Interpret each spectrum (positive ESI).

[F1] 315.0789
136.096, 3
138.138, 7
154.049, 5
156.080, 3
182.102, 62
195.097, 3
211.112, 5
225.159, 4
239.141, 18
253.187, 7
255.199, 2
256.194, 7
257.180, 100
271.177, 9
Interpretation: Best ion formula, uncertain: C10H16N2NaO8+. This scan alone may not settle the call. Some main peaks are unassigned, so the spectrum may be mixed. Observed at 220 s.

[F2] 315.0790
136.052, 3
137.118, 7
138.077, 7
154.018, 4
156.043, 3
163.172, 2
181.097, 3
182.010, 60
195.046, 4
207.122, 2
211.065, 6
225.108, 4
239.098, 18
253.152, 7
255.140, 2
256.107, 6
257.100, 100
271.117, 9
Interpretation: Best ion formula, uncertain: C10H16N2NaO8+. This scan alone may not settle the call. Some main peaks are unassigned, so the spectrum may be mixed. Observed at 222 s.

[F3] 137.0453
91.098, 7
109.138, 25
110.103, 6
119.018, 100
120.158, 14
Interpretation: Best ion formula, uncertain: C4H9O5+. This scan alone may not settle the call. Some main peaks are unassigned, so the spectrum may be mixed. Observed at 220 s.

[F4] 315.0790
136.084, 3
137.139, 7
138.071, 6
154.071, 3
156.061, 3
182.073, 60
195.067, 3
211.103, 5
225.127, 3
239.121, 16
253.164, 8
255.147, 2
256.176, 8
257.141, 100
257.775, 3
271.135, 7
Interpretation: Best ion formula, uncertain: C10H16N2NaO8+. This scan alone may not settle the call. Some main peaks are unassigned, so the spectrum may be mixed. Observed at 219 s.

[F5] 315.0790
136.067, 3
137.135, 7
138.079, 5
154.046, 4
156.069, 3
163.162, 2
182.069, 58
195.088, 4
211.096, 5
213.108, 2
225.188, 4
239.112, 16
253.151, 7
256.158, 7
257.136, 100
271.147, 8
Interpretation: Best ion formula, uncertain: C10H16N2NaO8+. This scan alone may not settle the call. Some main peaks are unassigned, so the spectrum may be mixed. Observed at 217 s.

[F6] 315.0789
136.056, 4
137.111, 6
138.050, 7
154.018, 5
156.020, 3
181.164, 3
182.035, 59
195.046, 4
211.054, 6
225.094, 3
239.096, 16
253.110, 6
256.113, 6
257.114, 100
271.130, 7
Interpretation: Best ion formula, uncertain: C10H16N2NaO8+. This scan alone may not settle the call. Some main peaks are unassigned, so the spectrum may be mixed. Observed at 214 s.

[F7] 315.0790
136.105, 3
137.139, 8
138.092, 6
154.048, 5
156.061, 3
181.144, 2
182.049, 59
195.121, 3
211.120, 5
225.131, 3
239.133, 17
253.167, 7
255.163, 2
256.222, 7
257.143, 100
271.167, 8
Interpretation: Ion formula C10H16N2NaO8+; adduct and structure open. This scan alone may not settle the call. Some main peaks are unassigned, so the spectrum may be mixed. Observed at 214 s.

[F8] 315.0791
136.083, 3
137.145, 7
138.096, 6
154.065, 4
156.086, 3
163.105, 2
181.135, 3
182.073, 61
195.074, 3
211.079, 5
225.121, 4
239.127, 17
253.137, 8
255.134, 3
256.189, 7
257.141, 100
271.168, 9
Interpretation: Best ion formula, uncertain: C10H16N2NaO8+. This scan alone may not settle the call. Some main peaks are unassigned, so the spectrum may be mixed. Observed at 215 s.

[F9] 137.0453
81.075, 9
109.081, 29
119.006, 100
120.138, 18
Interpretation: Best ion formula, uncertain: C5H5N4O+. This scan alone may not settle the call. Some main peaks are unassigned, so the spectrum may be mixed. Observed at 217 s.

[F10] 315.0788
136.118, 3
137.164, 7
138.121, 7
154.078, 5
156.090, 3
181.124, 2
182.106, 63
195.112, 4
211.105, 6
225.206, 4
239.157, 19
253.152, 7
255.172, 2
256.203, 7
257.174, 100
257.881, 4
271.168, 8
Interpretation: Best ion formula, uncertain: C10H16N2NaO8+. This scan alone may not settle the call. Some main peaks are unassigned, so the spectrum may be mixed. Observed at 221 s.

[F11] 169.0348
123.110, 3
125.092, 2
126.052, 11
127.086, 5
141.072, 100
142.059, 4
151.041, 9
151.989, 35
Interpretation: Best ion formula, uncertain: C5H5N4O3+. This scan alone may not settle the call. Some main peaks are unassigned, so the spectrum may be mixed. Observed at 221 s.

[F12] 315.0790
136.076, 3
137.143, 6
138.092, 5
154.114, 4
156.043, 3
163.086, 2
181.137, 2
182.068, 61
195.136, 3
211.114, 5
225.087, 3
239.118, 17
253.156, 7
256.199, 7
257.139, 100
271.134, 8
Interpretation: Best ion formula, uncertain: C10H16N2NaO8+. This scan alone may not settle the call. Some main peaks are unassigned, so the spectrum may be mixed. Observed at 216 s.

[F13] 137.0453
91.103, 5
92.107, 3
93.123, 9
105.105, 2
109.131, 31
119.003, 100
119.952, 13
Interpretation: Best ion formula, uncertain: C4H9O5+. This scan alone may not settle the call. Some main peaks are unassigned, so the spectrum may be mixed. Observed at 222 s.

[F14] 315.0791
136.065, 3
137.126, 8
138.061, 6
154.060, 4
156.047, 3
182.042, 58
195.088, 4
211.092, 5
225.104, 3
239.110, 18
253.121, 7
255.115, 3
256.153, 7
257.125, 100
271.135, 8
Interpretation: Best ion formula, uncertain: C10H16N2NaO8+. Some main peaks are unassigned, so the spectrum may be mixed. Observed at 218 s.

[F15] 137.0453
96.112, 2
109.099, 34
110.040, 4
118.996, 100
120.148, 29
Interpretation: Best ion formula, uncertain: C5H5N4O+. This scan alone may not settle the call. Some main peaks are unassigned, so the spectrum may be mixed. Observed at 214 s.

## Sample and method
Instrument: LTQ Orbitrap Velos (Thermo Scientific)
Sample: run type: pooled QC
Data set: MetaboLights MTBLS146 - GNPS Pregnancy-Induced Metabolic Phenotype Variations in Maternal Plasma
